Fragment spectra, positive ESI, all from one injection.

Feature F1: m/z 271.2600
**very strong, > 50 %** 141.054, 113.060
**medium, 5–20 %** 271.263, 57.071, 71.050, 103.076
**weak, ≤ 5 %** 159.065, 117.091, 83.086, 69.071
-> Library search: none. Formula: undetermined. Low-mass fragments fit 71.050 C4H7O+. Retention 4613 s.

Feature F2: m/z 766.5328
**very strong, > 50 %** 89.060 [C4H9O2+]
**strong, 20–50 %** 133.085 [C6H13O3+], 71.086 [C5H11+], 247.205 [C17H27O+]
**medium, 5–20 %** 85.102 [C6H13+], 291.232 [C19H31O2+], 57.071, 358.439, 87.045 [C4H7O2+], 411.457 [C28H59O+]
-> [M+NH4]+ of C39H72O13; a weak lead is CCCCCCCCCc1ccc(OCCOCCOCCOCCOCCOCCOCCOCCOCCOCCOCCOCCO)cc1 or something close to it. Class: Phenol ethers. Retention 4614 s.
Structure candidates for C39H72O13 [M+NH4]+, most likely first: 0.34 CCCCCCCCCc1ccc(OCCOCCOCCOCCOCCOCCOCCOCCOCCOCCOCCOCCO)cc1 | 0.10 CCCCCCC(C)(C)c1ccc(OCCOCCOCCOCCOCCOCCOCCOCCOCCOCCOCCOCCO)cc1 | 0.06 CCC(C)CCC(CC)c1ccc(OCCOCCOCCOCCOCCOCCOCCOCCOCCOCCOCCOCCO)cc1 | 0.03 CCCCC(CCCC)c1ccc(OCCOCCOCCOCCOCCOCCOCCOCCOCCOCCOCCOCCO)cc1 | 0.47 none of these

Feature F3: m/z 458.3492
**very strong, > 50 %** 89.060, 133.086, 121.065 [C8H9O+], 165.090 [C10H13O2+], 71.086 [C5H11+]
**strong, 20–50 %** 85.102 [C6H13+], 315.179 [C16H27O6+ loss of C9H21N], 57.071 [C4H9+], 247.206 [C17H27O+], 291.231
-> [M+NH4]+ of C25H44O6; a weak lead is CCCCCCCCCc1ccc(OCCOCCOCCOCCOCCO)cc1 or something close to it. Class: Benzene and substituted derivatives. Retention 4624 s.
Structure candidates for C25H44O6 [M+NH4]+, most likely first: 0.17 CCCCCCCCCc1ccc(OCCOCCOCCOCCOCCO)cc1 | 0.13 CCCCCCC(C)(C)c1ccc(OCCOCCOCCOCCOCCO)cc1 | 0.70 none of these

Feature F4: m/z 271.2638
**very strong, > 50 %** 141.054, 271.262 [C17H35O2+ precursor], 113.060, 57.071 [C4H9+]
**strong, 20–50 %** 103.076 [C5H11O2+ loss of C12H24], 225.221 [C15H29O+ loss of C2H6O], 71.086 [C5H11+], 99.044, 83.086 [C6H11+ loss of C11H24O2], 97.101 [C7H13+ loss of C10H22O2]
-> Likely formula C17H34O2 ([M+H]+, ion C17H35O2+). Retention 4624 s.

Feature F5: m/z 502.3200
**very strong, > 50 %** 133.101 [C10H13+], 89.060
**strong, 20–50 %** 149.096 [C10H13O+], 133.086, 121.065 [C8H9O+], 71.086 [C5H11+], 165.091 [C10H13O2+], 291.229
**medium, 5–20 %** 171.101 [C9H15O3+], 85.102 [C6H13+]
-> [M+NH4]+ of C29H40O6; a weak lead is CCCc1ccc(C2OC(C(O)CO)C3OC(c4ccc(CCC)cc4)OC(CCC)C3O2)cc1 or something close to it. Retention 4624 s.
Structure candidates for C29H40O6 [M+NH4]+, most likely first: 0.24 CCCc1ccc(C2OC(C(O)CO)C3OC(c4ccc(CCC)cc4)OC(CCC)C3O2)cc1 | 0.76 none of these

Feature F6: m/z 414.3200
**very strong, > 50 %** 89.060, 121.065 [C8H9O+], 165.091 [C10H13O2+], 71.086 [C5H11+], 271.153 [C14H23O5+ loss of C9H21N]
**strong, 20–50 %** 133.085, 85.102 [C6H13+], 57.071 [C4H9+]
**medium, 5–20 %** 291.231, 209.117 [C12H17O3+]
-> [M+NH4]+ of C23H40O5; a weak lead is nonoxynol 4, CCCCCCCCCc1ccc(OCCOCCOCCOCCO)cc1 or something close to it. Retention 4630 s.
Structure candidates for C23H40O5 [M+NH4]+, most likely first: 0.30 CCCCCCC(C)(C)c1ccc(OCCOCCOCCOCCO)cc1 | 0.19 nonoxynol 4, CCCCCCCCCc1ccc(OCCOCCOCCOCCO)cc1 | 0.51 none of these

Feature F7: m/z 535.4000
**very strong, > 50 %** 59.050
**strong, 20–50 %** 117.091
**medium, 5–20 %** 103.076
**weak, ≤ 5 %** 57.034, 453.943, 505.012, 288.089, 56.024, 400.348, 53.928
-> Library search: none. Formula: undetermined. Low-mass fragments fit 117.091 C6H13O2+, 103.076 C5H11O2+, 59.050 C3H7O+. Retention 4633 s.

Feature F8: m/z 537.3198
**very strong, > 50 %** 283.262 [C18H35O2+]
**strong, 20–50 %** 370.328
**medium, 5–20 %** 194.009 [C9H8NS2+]
**weak, ≤ 5 %** 454.494, 59.050, 157.127, 398.884, 334.225, 165.981, 63.036
-> Likely formula C29H48N2O3S2 ([M+H]+, ion C29H49N2O3S2+). Retention 4636 s.
Structure candidates for C29H48N2O3S2 [M+H]+, most likely first: 0.23 CCCCCCCCCCCCCCCC(=O)OCCN(CCO)CCSc1nc2ccccc2s1 (in silico) | 0.77 none of these

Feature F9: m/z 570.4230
**very strong, > 50 %** 87.044 [C4H7O2+]
**strong, 20–50 %** 89.060 [C4H9O2+], 85.102 [C6H13+], 57.071 [C4H9+]
**medium, 5–20 %** 133.086 [C6H13O3+], 71.086 [C5H11+], 493.450
**weak, ≤ 5 %** 59.050, 101.987, 57.034 [C3H5O+]
-> [M+NH4]+ of C28H56O10; a weak lead is CCCCCCCCCCOCCOCCOCCOCCOCCOCCOCCOCCOC(C)=O or something close to it. Class: Carboxylic acids and derivatives. Retention 4636 s.
Structure candidates for C28H56O10 [M+NH4]+, most likely first: 0.63 CCCCCCCCCCOCCOCCOCCOCCOCCOCCOCCOCCOC(C)=O | 0.37 none of these

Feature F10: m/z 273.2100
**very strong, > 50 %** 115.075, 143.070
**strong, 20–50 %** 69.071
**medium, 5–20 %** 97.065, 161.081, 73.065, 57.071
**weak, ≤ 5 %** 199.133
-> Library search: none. Formula: undetermined. Low-mass fragments fit 73.065 C4H9O+, 69.071 C5H9+, 57.071 C4H9+. Retention 4636 s.

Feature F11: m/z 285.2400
**very strong, > 50 %** 155.070
**strong, 20–50 %** 81.070 [C6H9+], 57.071 [C4H9+], 109.065 [C7H9O+ loss of C10H24O2], 285.242 [C17H33O3+ precursor], 71.086 [C5H11+], 95.086 [C7H11+ loss of C10H22O3], 127.075 [C7H11O2+ loss of C10H22O]
**medium, 5–20 %** 233.899, 109.101 [C8H13+ loss of C9H20O3]
-> Likely formula C17H32O3 ([M+H]+, ion C17H33O3+). Retention 4641 s.

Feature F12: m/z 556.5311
**very strong, > 50 %** 300.288 [C18H38NO2+], 283.262 [C18H35O2+], 556.528 [C34H70NO4+ precursor]
**medium, 5–20 %** 494.492 [C32H64NO2+ loss of C2H6O2], 85.102 [C6H13+], 89.060, 57.071 [C4H9+], 71.086 [C5H11+], 256.263 [C16H34NO+], 59.050 [C3H7O+]
-> Best ion formula, uncertain: C34H70NO4+. Class: Fatty Acyls. Retention 4646 s.

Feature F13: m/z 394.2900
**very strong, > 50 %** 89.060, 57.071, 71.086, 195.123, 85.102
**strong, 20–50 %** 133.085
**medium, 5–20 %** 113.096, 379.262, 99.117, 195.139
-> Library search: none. Formula: undetermined. Low-mass fragments fit 113.096 C7H13O+, 99.117 C7H15+, 89.060 C4H9O2+, 85.102 C6H13+, 71.086 C5H11+. Possible markers: 89.060 (polyethylene glycol unit). Retention 4648 s.

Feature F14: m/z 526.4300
**very strong, > 50 %** 89.060, 133.086
**strong, 20–50 %** 71.086 [C5H11+], 85.102 [C6H13+], 57.071 [C4H9+]
**medium, 5–20 %** 177.112, 248.200 [C16H26NO+], 59.050 [C3H7O+], 442.339, 508.663
-> [M+NH4]+ of C27H56O8; a weak lead is CCCCCCCCCCCCCOCCOCCOCCOCCOCCOCCOCCO or something close to it. Class: Organooxygen compounds. Retention 4650 s.
Structure candidates for C27H56O8 [M+NH4]+, most likely first: 0.68 CCCCCCCCCCCCCOCCOCCOCCOCCOCCOCCOCCO | 0.04 CC(C)CCCCCCCCCCOCCOCCOCCOCCOCCOCCOCCO | 0.28 none of these

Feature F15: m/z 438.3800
**very strong, > 50 %** 87.044 [C4H7O2+]
**medium, 5–20 %** 89.060, 71.086 [C5H11+], 57.071 [C4H9+], 85.102 [C6H13+], 133.086
**weak, ≤ 5 %** 239.148
-> Likely formula C23H48O6 ([M+NH4]+, ion C23H52NO6+). Class: Organooxygen compounds. A better scan would help confirm this. Retention 4653 s.
Structure candidates for C23H48O6 [M+NH4]+, most likely first: 0.30 2-[2-[2-[2-(2-tridecoxyethoxy)ethoxy]ethoxy]ethoxy]ethanol, CCCCCCCCCCCCCOCCOCCOCCOCCOCCO | 0.70 none of these

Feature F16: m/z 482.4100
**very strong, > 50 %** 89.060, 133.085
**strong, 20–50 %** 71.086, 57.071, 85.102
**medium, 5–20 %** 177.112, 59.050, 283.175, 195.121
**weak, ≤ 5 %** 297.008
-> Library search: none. Formula: undetermined. Low-mass fragments fit 89.060 C4H9O2+, 85.102 C6H13+, 71.086 C5H11+. Possible markers: 89.060 (polyethylene glycol unit). Retention 4657 s.

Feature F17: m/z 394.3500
**very strong, > 50 %** 87.044 [C4H7O2+]
**medium, 5–20 %** 89.060, 71.086 [C5H11+], 57.071 [C4H9+], 85.102 [C6H13+]
**weak, ≤ 5 %** 195.122, 133.085
-> [M+NH4]+ of C21H44O5; a weak lead is 2-[2-[2-(2-tridecoxyethoxy)ethoxy]ethoxy]ethanol, CCCCCCCCCCCCCOCCOCCOCCOCCO or something close to it. Class: Organooxygen compounds. Retention 4659 s.
Structure candidates for C21H44O5 [M+NH4]+, most likely first: 0.56 2-[2-[2-(2-tridecoxyethoxy)ethoxy]ethoxy]ethanol, CCCCCCCCCCCCCOCCOCCOCCOCCO | 0.44 none of these

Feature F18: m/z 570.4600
**very strong, > 50 %** 89.060 [C4H9O2+], 133.086 [C6H13O3+]
**strong, 20–50 %** 71.086 [C5H11+], 57.071 [C4H9+]
**medium, 5–20 %** 177.112 [C8H17O4+], 59.050 [C3H7O+], 85.102 [C6H13+], 323.052, 57.034, 493.494
-> [M+NH4]+ of C29H60O9; a weak lead is CCCCCCCCCCCCCOCCOCCOCCOCCOCCOCCOCCOCCO or something close to it. Class: Organooxygen compounds. Retention 4661 s.
Structure candidates for C29H60O9 [M+NH4]+, most likely first: 0.54 CCCCCCCCCCCCCOCCOCCOCCOCCOCCOCCOCCOCCO | 0.05 CC(C)CCCCCCCCCCOCCOCCOCCOCCOCCOCCOCCOCCO | 0.04 CCCCCCCCCCCC(C)OCCOCCOCCOCCOCCOCCOCCOCCO | 0.37 none of these

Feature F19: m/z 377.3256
**very strong, > 50 %** 87.044 [C4H7O2+]
**strong, 20–50 %** 89.060
**medium, 5–20 %** 57.071 [C4H9+], 71.086 [C5H11+], 85.102 [C6H13+]
**weak, ≤ 5 %** 115.910, 121.914, 133.085, 332.825, 61.889
-> Likely formula C21H44O5 ([M+H]+, ion C21H45O5+). Retention 4661 s.
Structure candidates for C21H44O5 [M+H]+, most likely first: 0.46 2-[2-[2-(2-tridecoxyethoxy)ethoxy]ethoxy]ethanol, CCCCCCCCCCCCCOCCOCCOCCOCCO | 0.06 2-[2-(2-hydroxyethoxy)ethoxy]-1-pentadecoxyethanol, CCCCCCCCCCCCCCCOC(O)COCCOCCO | 0.48 none of these

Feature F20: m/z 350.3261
**very strong, > 50 %** 87.045 [C4H7O2+], 89.060, 151.096 [C6H15O4+ loss of C13H29N], 71.086 [C5H11+], 57.071 [C4H9+], 85.102 [C6H13+]
**strong, 20–50 %** 133.086
**weak, ≤ 5 %** 267.745, 331.022, 258.777
-> [M+NH4]+ of C19H40O4; a weak lead is 2-[2-(2-tridecoxyethoxy)ethoxy]ethanol, CCCCCCCCCCCCCOCCOCCOCCO or something close to it. Class: Organooxygen compounds. Retention 4662 s.
Structure candidates for C19H40O4 [M+NH4]+, most likely first: 0.55 2-[2-(2-tridecoxyethoxy)ethoxy]ethanol, CCCCCCCCCCCCCOCCOCCOCCO | 0.07 2-[2-[2-(11-methyldodecoxy)ethoxy]ethoxy]ethanol, CC(C)CCCCCCCCCCOCCOCCOCCO | 0.38 none of these

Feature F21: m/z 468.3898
**very strong, > 50 %** 89.060
**strong, 20–50 %** 133.086, 57.071 [C4H9+], 71.086 [C5H11+]
**medium, 5–20 %** 177.112, 383.810, 85.102 [C6H13+], 65.985
-> [M+NH4]+ of C24H50O7; a weak lead is Hexaethylene glycol monododecyl ether, CCCCCCCCCCCCOCCOCCOCCOCCOCCOCCO or something close to it. Class: Organooxygen compounds. Retention 4662 s.
Structure candidates for C24H50O7 [M+NH4]+, most likely first: 0.55 Hexaethylene glycol monododecyl ether, CCCCCCCCCCCCOCCOCCOCCOCCOCCOCCO | 0.45 none of these

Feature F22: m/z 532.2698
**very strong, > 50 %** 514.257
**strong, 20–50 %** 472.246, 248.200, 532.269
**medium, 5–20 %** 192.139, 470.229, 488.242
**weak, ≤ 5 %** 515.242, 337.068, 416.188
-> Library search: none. Candidate ion formulas, none certain: C24H42N3O8S+ (92% of fragment height). The first would be C24H41N3O8S as [M+H]+. If C24H42N3O8S+: peaks explained: 514.257 C24H40N3O7S+, 488.242 C22H38N3O7S+, 472.246 C22H38N3O6S+, 470.229 C22H36N3O6S+, 248.200 C16H26NO+, 192.139 C12H18NO+. Mass differences fit H2O to 514.257, C2H4O2 to 472.246. Retention 4665 s.

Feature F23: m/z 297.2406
**very strong, > 50 %** 297.239 [C16H34NaO3+ precursor]
**strong, 20–50 %** 250.938, 135.117 [C10H15+ loss of C6H19NaO3], 95.086 [C7H11+], 57.071 [C4H9+], 232.928, 69.070 [C5H9+], 83.086 [C6H11+]
**medium, 5–20 %** 121.101 [C9H13+ loss of C7H21NaO3], 247.241
-> Likely formula C16H34O3 ([M+Na]+, ion C16H34NaO3+). Another ion of the same compound would help confirm this. Retention 4665 s.

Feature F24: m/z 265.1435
**very strong, > 50 %** 177.090 [C11H13O2+ loss of C4H8O2], 223.132 [C13H19O3+ loss of C2H2O]
**strong, 20–50 %** 159.080 [C11H11O+ loss of C4H10O3]
**medium, 5–20 %** 191.106 [C12H15O2+ loss of C3H6O2], 173.096 [C12H13O+ loss of C3H8O3], 57.071 [C4H9+], 195.101 [C11H15O3+ loss of C4H6O], 149.096 [C10H13O+ loss of C5H8O3], 179.106 [C11H15O2+ loss of C4H6O2], 163.111 [C11H15O+ loss of C4H6O3]
-> Likely formula C15H20O4 ([M+H]+, ion C15H21O4+). Retention 4671 s.

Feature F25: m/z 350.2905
**very strong, > 50 %** 87.044 [C4H7O2+]
**medium, 5–20 %** 89.060, 151.096 [C6H15O4+ loss of C12H25NO], 71.086 [C5H11+], 57.071 [C4H9+], 85.102 [C6H13+]
**weak, ≤ 5 %** 133.086
-> Likely formula C18H36O5 ([M+NH4]+, ion C18H40NO5+). Retention 4673 s.
Structure candidates for C18H36O5 [M+NH4]+, most likely first: 0.19 4-[2-(2-decoxyethoxy)ethoxy]butanoic acid, CCCCCCCCCCOCCOCCOCCCC(=O)O | 0.81 none of these

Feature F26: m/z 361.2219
**very strong, > 50 %** 129.018 [C5H5O4+]
**strong, 20–50 %** 185.080 [C9H13O4+ loss of C9H20O3]
**medium, 5–20 %** 157.013 [C6H5O5+]
-> Likely Tributyl citrate, CCCCOC(=O)CC(O)(CC(=O)OCCCC)C(=O)OCCCC (C18H32O7, [M+H]+). Class: Carboxylic acids and derivatives. Retention 4678 s.
Structure candidates for C18H32O7 [M+H]+, most likely first: 0.82 Tributyl citrate, CCCCOC(=O)CC(O)(CC(=O)OCCCC)C(=O)OCCCC | 0.05 tris(2-methylpropyl) 2-hydroxypropane-1,2,3-tricarboxylate, CC(C)COC(=O)CC(O)(CC(=O)OCC(C)C)C(=O)OCC(C)C | 0.13 none of these

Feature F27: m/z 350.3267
**very strong, > 50 %** 89.060, 151.096 [C6H15O4+ loss of C13H29N]
**strong, 20–50 %** 57.071 [C4H9+], 71.086 [C5H11+], 85.102 [C6H13+], 133.086
**weak, ≤ 5 %** 107.070, 87.045
-> [M+NH4]+ of C19H40O4; a weak lead is 2-[2-(2-tridecoxyethoxy)ethoxy]ethanol, CCCCCCCCCCCCCOCCOCCOCCO or something close to it. Class: Organooxygen compounds. Retention 4686 s.
Structure candidates for C19H40O4 [M+NH4]+, most likely first: 0.58 2-[2-(2-tridecoxyethoxy)ethoxy]ethanol, CCCCCCCCCCCCCOCCOCCOCCO | 0.07 2-[2-[2-(11-methyldodecoxy)ethoxy]ethoxy]ethanol, CC(C)CCCCCCCCCCOCCOCCOCCO | 0.35 none of these

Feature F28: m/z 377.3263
**very strong, > 50 %** 89.060
**strong, 20–50 %** 57.071 [C4H9+], 133.086, 71.086 [C5H11+], 195.123 [C8H19O5+ loss of C13H26]
**medium, 5–20 %** 85.102 [C6H13+], 301.714, 294.750
-> [M+H]+ of C21H44O5; a weak lead is 2-[2-[2-(2-tridecoxyethoxy)ethoxy]ethoxy]ethanol, CCCCCCCCCCCCCOCCOCCOCCOCCO or something close to it. Retention 4686 s.
Structure candidates for C21H44O5 [M+H]+, most likely first: 0.58 2-[2-[2-(2-tridecoxyethoxy)ethoxy]ethoxy]ethanol, CCCCCCCCCCCCCOCCOCCOCCOCCO | 0.42 none of these

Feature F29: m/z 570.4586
**very strong, > 50 %** 89.060 [C4H9O2+], 133.085 [C6H13O3+]
**medium, 5–20 %** 71.086 [C5H11+], 57.071 [C4H9+], 335.778, 462.339, 473.294, 439.957, 400.814, 110.051
-> [M+NH4]+ of C29H60O9; a weak lead is CCCCCCCCCCCCCOCCOCCOCCOCCOCCOCCOCCOCCO or something close to it. Class: Organooxygen compounds. A better scan would help confirm this. Retention 4692 s.
Structure candidates for C29H60O9 [M+NH4]+, most likely first: 0.37 CCCCCCCCCCCCCOCCOCCOCCOCCOCCOCCOCCOCCO | 0.09 CC(C)CCCCCCCCCCOCCOCCOCCOCCOCCOCCOCCOCCO | 0.54 none of these

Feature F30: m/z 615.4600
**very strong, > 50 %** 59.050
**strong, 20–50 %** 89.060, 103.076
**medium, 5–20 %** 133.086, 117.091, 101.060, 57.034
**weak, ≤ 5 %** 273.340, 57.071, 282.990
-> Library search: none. Candidate ion formulas, none certain: C33H63N2O8+ (72% of fragment height). Low-mass fragments fit 117.091 C6H13O2+, 103.076 C5H11O2+, 101.060 C5H9O2+, 89.060 C4H9O2+, 59.050 C3H7O+. Possible markers: 89.060 (polyethylene glycol unit). Retention 4693 s.

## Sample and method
Organism or sample type: Streptomyces coelicolor
MS platform: Diones UltiMate 3000
Preparation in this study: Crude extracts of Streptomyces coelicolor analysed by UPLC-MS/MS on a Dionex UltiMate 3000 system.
Dataset: Streptomyces data August 2019
Repository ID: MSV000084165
